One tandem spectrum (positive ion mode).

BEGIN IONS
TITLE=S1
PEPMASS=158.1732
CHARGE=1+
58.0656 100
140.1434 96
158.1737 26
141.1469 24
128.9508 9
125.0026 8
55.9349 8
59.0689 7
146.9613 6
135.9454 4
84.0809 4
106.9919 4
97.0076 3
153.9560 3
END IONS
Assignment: [M+H]+ of C9H20N2; a weak lead is 4-Amino-2,2,6,6-tetramethylpyridine, CC1(C)CC(N)CC(C)(C)N1 or something close to it. What was isolated is the M+1 isotope of that ion. Confidence 0.53. Eluted at 15 s.

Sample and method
Instrument: Q Exactive
Sample: run type: blank
Dataset: SEED - Fpr1
